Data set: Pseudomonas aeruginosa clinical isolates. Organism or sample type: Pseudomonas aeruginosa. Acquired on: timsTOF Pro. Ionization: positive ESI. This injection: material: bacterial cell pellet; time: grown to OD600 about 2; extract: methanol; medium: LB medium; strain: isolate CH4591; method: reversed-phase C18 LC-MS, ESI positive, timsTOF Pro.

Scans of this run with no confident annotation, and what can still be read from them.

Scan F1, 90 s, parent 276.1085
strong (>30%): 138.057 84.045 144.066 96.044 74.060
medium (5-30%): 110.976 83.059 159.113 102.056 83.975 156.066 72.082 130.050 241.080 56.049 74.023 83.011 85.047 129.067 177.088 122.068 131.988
Ion formula probably C11H18NO7+.

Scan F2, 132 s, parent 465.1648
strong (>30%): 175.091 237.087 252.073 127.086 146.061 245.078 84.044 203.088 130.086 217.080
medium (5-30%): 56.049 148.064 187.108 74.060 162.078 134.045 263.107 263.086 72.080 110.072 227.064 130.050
Fragments with one fitting formula: 162.078 C7H8N5+, 130.086 C6H12NO2+, 130.050 C5H8NO3+, 74.060 C3H8NO+, 56.049 C3H6N+.

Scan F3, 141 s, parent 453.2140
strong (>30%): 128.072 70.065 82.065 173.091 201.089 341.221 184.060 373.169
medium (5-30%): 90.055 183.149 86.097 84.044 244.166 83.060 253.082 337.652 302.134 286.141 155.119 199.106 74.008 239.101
Fragments with one fitting formula: 155.119 C8H15N2O+, 128.072 C6H10NO2+, 90.055 C3H8NO2+, 86.097 C5H12N+, 84.044 C4H6NO+, 82.065 C5H8N+, 70.065 C4H8N+.

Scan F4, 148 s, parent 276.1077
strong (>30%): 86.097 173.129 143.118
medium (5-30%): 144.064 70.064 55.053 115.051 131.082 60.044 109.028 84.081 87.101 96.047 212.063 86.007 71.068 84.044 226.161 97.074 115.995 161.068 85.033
Ion formula probably C11H18NO7+. This scan alone may not settle the call.

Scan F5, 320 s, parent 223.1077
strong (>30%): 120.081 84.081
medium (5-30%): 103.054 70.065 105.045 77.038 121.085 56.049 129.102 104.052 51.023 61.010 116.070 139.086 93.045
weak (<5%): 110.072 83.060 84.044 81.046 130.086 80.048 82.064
C11H15N2O3+; most likely C11H14N2O3 as [M+H]+. No structure assigned.
Fragment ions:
- 51.023 = C4H3+
- 56.049 = C3H6N+
- 70.065 = C4H8N+
- 77.038 = C6H5+
- 83.060 = C4H7N2+
- 84.044 = C4H6NO+
- 84.081 = C5H10N+
- 93.045 = C5H5N2+
- 103.054 = C8H7+
- 105.045 = C6H5N2+
- 116.070 = C5H10NO2+
- 120.081 = C8H10N+
- 139.086 = C7H11N2O+ loss of C4H4O2
Candidates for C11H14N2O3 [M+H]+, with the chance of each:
- 2-(methylcarbamoylamino)-3-phenylpropanoic acid, CNC(=O)NC(Cc1ccccc1)C(=O)O, p=0.17
- 2-acetamido-N-hydroxy-3-phenylpropanamide, CC(=O)NC(Cc1ccccc1)C(=O)NO, p=0.06
- Glycyl-phenylalanine, NCC(=O)NC(Cc1ccccc1)C(=O)O, p=0.03
- something else, p=0.74

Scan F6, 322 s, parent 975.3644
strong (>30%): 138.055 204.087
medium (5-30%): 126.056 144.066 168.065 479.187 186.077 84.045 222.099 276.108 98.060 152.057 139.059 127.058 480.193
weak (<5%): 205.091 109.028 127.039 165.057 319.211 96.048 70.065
Fragments with one fitting formula: 144.066 C6H10NO3+, 138.055 C7H8NO2+, 98.060 C5H8NO+, 84.045 C4H6NO+.

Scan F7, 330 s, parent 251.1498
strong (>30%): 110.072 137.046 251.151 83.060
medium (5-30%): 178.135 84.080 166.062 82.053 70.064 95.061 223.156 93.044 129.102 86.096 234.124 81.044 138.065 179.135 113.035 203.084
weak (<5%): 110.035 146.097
C12H19N4O2+; most likely C12H18N4O2 as [M+H]+. No structure assigned.
Fragment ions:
- 70.064 = C4H8N+
- 83.060 = C4H7N2+
- 84.080 = C5H10N+
- 86.096 = C5H12N+
- 93.044 = C5H5N2+
- 95.061 = C5H7N2+
- 110.035 = C4H4N3O+
- 110.072 = C5H8N3+
- 113.035 = C4H5N2O2+
- 129.102 = C6H13N2O+
- 137.046 = C5H5N4O+
- 146.097 = C10H12N+
- 166.062 = C7H8N3O2+ loss of C5H11N
- 178.135 = C10H16N3+ loss of C2H3NO2
- 223.156 = C11H19N4O+ loss of CO
- 234.124 = C12H16N3O2+ loss of NH3
- 251.151 = C12H19N4O2+ precursor
Candidates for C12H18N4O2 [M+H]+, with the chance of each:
- Cyclo(histidyl-leucyl), CC(C)CC1NC(=O)C(Cc2cnc[nH]2)NC1=O, p=0.38
- CCC(C)C1NC(=O)C(Cc2cnc[nH]2)NC1=O (in silico), p=0.03
- something else, p=0.59

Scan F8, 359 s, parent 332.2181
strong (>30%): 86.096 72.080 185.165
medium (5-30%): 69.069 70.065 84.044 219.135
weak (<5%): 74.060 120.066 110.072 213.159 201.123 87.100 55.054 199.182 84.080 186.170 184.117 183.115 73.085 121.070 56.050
C15H30N3O5+; most likely C15H29N3O5 as [M+H]+. No structure assigned.
Fragment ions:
- 69.069 = C5H9+
- 70.065 = C4H8N+
- 72.080 = C4H10N+
- 74.060 = C3H8NO+
- 84.044 = C4H6NO+
- 86.096 = C5H12N+
- 110.072 = C5H8N3+
- 120.066 = C4H10NO3+
- 185.165 = C10H21N2O+
- 219.135 = C9H19N2O4+
Candidates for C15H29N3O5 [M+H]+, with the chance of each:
- Ile-Ile-Ser, CCC(C)C(N)C(=O)NC(C(=O)NC(CO)C(=O)O)C(C)CC, p=0.09
- Ile-Leu-Ser, CCC(C)C(N)C(=O)NC(CC(C)C)C(=O)NC(CO)C(=O)O, p=0.08
- Leu-Ile-Ser, CCC(C)C(NC(=O)C(N)CC(C)C)C(=O)NC(CO)C(=O)O, p=0.07
- Leu-Leu-Ser, CC(C)CC(N)C(=O)NC(CC(C)C)C(=O)NC(CO)C(=O)O, p=0.05
- something else, p=0.71

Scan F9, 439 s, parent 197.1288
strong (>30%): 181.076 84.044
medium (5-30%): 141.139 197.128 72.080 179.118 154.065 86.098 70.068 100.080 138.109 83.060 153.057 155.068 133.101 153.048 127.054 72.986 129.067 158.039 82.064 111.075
Ion formula probably C10H17N2O2+. Possibly formed in the source. Some main peaks are unassigned, so the spectrum may be mixed.

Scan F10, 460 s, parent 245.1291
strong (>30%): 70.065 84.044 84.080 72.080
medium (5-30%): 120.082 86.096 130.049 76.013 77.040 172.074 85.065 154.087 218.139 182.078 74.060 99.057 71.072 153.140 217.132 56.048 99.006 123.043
Fragments with one fitting formula: 86.096 C5H12N+, 85.065 C5H9O+, 84.044 C4H6NO+, 74.060 C3H8NO+, 72.080 C4H10N+, 70.065 C4H8N+.

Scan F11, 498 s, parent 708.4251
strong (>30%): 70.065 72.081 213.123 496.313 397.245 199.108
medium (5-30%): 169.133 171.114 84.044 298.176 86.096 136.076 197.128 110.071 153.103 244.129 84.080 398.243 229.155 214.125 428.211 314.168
Fragments with one fitting formula: 153.103 C8H13N2O+, 136.076 C8H10NO+, 110.071 C5H8N3+, 84.044 C4H6NO+, 72.081 C4H10N+, 70.065 C4H8N+.

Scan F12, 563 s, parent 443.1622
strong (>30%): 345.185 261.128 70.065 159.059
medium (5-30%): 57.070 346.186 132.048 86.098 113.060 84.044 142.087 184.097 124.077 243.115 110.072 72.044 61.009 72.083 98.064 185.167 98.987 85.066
C16H32N2O8PS+; most likely C16H31N2O8PS as [M+H]+. No structure assigned. Likely class: Carboxylic acids and derivatives.
Fragment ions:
- 57.070 = C4H9+
- 70.065 = C4H8N+
- 72.044 = C3H6NO+
- 84.044 = C4H6NO+
- 85.066 = C5H9O+
- 86.098 = C5H12N+
- 113.060 = C6H9O2+
- 132.048 = C5H10NOS+
- 142.087 = C7H12NO2+
- 159.059 = C6H11N2OS+
- 184.097 = C9H14NO3+
- 243.115 = C12H20O3P+
- 261.128 = C11H21N2O3S+
- 345.185 = C16H29N2O4S+ loss of H3PO4

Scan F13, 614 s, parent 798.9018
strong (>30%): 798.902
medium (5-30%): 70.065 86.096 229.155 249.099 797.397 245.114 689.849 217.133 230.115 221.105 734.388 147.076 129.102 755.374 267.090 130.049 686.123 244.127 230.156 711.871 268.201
Fragments with one fitting formula: 147.076 C5H11N2O3+, 129.102 C6H13N2O+, 70.065 C4H8N+.

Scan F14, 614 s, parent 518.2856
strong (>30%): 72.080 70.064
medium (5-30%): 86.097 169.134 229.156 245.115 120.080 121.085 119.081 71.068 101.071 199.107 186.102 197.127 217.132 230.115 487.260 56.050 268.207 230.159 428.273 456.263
Fragments with one fitting formula: 169.134 C9H17N2O+, 120.080 C8H10N+, 119.081 C4H11N2O2+, 101.071 C4H9N2O+, 56.050 C3H6N+.

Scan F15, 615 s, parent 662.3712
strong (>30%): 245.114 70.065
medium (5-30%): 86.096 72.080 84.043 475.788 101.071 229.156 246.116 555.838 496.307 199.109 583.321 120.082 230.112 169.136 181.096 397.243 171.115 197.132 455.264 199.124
Fragments with one fitting formula: 101.071 C4H9N2O+, 86.096 C5H12N+, 70.065 C4H8N+.
